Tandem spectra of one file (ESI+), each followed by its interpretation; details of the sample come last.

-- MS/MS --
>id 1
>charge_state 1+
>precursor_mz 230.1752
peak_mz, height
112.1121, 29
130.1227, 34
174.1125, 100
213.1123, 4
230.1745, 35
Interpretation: Likely Icaridin, CCC(C)OC(=O)N1CCCCC1CCO (C12H23NO3, [M+H]+). Class: Piperidines. (p = 0.81). tR 5.6 min.
Assigned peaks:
m/z 230.1745 C12H24NO3+ (precursor)
m/z 174.1125 C8H16NO3+ (*OC(=O)N1CCCCC1CCO)
m/z 130.1227 C7H16NO+ (*N1CCCCC1CCO)
m/z 112.1121 C7H14N+
Possible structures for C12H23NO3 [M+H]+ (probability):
Icaridin, CCC(C)OC(=O)N1CCCCC1CCO: 81%
other: 19%

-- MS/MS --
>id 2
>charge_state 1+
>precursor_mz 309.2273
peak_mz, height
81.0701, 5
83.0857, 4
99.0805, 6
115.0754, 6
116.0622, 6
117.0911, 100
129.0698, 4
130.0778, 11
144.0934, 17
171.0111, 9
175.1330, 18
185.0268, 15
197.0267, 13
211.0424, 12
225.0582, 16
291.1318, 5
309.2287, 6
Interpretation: Ion C15H33O6+, likely [M+H]+ of C15H32O6; structure open. This scan alone may not settle the call. (p = 0.92). tR 5.6 min.
Assigned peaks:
m/z 309.2287 C15H33O6+ (precursor)
m/z 175.1330 C9H19O3+
m/z 144.0934 C11H12+•
m/z 130.0778 C10H10+•
m/z 129.0698 C10H9+
m/z 117.0911 C6H13O2+
m/z 115.0754 C6H11O2+
m/z 99.0805 C6H11O+
m/z 83.0857 C6H11+
m/z 81.0701 C6H9+

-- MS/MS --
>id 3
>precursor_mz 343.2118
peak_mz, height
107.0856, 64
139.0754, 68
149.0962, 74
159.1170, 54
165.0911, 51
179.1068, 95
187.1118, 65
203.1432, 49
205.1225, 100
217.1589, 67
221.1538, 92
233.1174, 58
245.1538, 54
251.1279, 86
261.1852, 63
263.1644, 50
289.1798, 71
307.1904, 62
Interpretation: Ion C18H31O6+, likely [M+H]+ of C18H30O6; structure open. (p = 0.91). tR 5.6 min.
Assigned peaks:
m/z 307.1904 C18H27O4+ (2 H2O lost)
m/z 289.1798 C18H25O3+ (3 H2O lost)
m/z 263.1644 C16H23O3+ (C2H8O3 lost)
m/z 261.1852 C17H25O2+ (CH6O4 lost)
m/z 245.1538 C16H21O2+ (C2H10O4 lost)
m/z 221.1538 C14H21O2+
m/z 217.1589 C15H21O+
m/z 187.1118 C13H15O+
m/z 179.1068 C11H15O2+
m/z 165.0911 C10H13O2+
m/z 159.1170 C12H15+
m/z 149.0962 C10H13O+
m/z 139.0754 C8H11O2+
m/z 107.0856 C8H11+

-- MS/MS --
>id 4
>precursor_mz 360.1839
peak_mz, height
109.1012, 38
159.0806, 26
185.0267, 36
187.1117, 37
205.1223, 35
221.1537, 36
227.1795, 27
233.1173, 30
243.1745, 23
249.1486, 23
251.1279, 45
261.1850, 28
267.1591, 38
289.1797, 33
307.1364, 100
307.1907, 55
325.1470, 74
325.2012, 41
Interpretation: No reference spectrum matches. No confident formula. Mass differences fit H2O + NH3 to 325.1470. Fragments with one fitting formula: 109.1012 C8H13+. tR 5.6 min.

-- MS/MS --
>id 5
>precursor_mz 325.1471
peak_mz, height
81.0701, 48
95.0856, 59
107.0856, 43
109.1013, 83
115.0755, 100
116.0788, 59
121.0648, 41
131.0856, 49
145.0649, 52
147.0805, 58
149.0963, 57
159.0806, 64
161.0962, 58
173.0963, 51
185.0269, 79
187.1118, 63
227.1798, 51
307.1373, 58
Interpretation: Tentative composition C17H25O4S+. (p = 0.60). tR 5.6 min.
Assigned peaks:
m/z 307.1373 C17H23O3S+ (H2O lost)
m/z 227.1798 C17H23+ (H2O4S lost)
m/z 187.1118 C13H15O+
m/z 185.0269 C8H9O3S+
m/z 173.0963 C12H13O+
m/z 161.0962 C11H13O+
m/z 159.0806 C11H11O+
m/z 149.0963 C10H13O+
m/z 147.0805 C10H11O+
m/z 145.0649 C10H9O+
m/z 131.0856 C10H11+
m/z 121.0648 C8H9O+
m/z 115.0755 C6H11O2+
m/z 109.1013 C8H13+
m/z 107.0856 C8H11+
m/z 95.0856 C7H11+
m/z 81.0701 C6H9+

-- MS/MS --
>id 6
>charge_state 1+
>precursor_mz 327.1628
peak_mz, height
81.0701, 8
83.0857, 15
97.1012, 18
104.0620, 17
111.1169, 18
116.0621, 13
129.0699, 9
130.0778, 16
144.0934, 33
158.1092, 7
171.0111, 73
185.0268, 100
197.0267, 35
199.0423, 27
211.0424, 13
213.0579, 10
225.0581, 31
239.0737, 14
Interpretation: Ion C17H27O4S+, likely [M+H]+ of C17H26O4S; structure open. (p = 0.79). tR 5.6 min.
Assigned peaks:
m/z 239.0737 C12H15O3S+ (C5H12O lost)
m/z 225.0581 C11H13O3S+
m/z 213.0579 C10H13O3S+
m/z 211.0424 C10H11O3S+
m/z 199.0423 C9H11O3S+
m/z 197.0267 C9H9O3S+
m/z 185.0268 C8H9O3S+
m/z 171.0111 C7H7O3S+
m/z 144.0934 C11H12+•
m/z 130.0778 C10H10+•
m/z 129.0699 C10H9+
m/z 116.0621 C9H8+•
m/z 111.1169 C8H15+
m/z 104.0620 C8H8+•
m/z 97.1012 C7H13+
m/z 83.0857 C6H11+
m/z 81.0701 C6H9+

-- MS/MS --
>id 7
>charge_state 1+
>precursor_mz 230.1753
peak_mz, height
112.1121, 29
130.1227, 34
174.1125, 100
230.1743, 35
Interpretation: Likely Icaridin, CCC(C)OC(=O)N1CCCCC1CCO (C12H23NO3, [M+H]+). Class: Piperidines. (p = 0.81). tR 5.7 min.
Assigned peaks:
m/z 230.1743 C12H24NO3+ (precursor)
m/z 174.1125 C8H16NO3+ (*OC(=O)N1CCCCC1CCO)
m/z 130.1227 C7H16NO+ (*N1CCCCC1CCO)
m/z 112.1121 C7H14N+
Possible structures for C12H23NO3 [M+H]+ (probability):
Icaridin, CCC(C)OC(=O)N1CCCCC1CCO: 81%
other: 19%

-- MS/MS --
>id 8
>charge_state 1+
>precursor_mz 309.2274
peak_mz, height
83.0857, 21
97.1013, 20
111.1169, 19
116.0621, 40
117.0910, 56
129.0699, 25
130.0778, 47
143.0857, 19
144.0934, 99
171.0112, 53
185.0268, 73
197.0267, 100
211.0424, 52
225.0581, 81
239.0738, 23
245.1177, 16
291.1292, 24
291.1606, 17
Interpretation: Ion C15H33O6+, likely [M+H]+ of C15H32O6; structure open. This scan alone may not settle the call. (p = 0.93). tR 5.7 min.
Assigned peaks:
m/z 144.0934 C11H12+•
m/z 143.0857 C11H11+
m/z 130.0778 C10H10+•
m/z 129.0699 C10H9+
m/z 117.0910 C6H13O2+
m/z 116.0621 C9H8+•
m/z 111.1169 C8H15+
m/z 97.1013 C7H13+
m/z 83.0857 C6H11+

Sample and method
Source given for the study: environmental samples
Instrument: Q Exactive
Study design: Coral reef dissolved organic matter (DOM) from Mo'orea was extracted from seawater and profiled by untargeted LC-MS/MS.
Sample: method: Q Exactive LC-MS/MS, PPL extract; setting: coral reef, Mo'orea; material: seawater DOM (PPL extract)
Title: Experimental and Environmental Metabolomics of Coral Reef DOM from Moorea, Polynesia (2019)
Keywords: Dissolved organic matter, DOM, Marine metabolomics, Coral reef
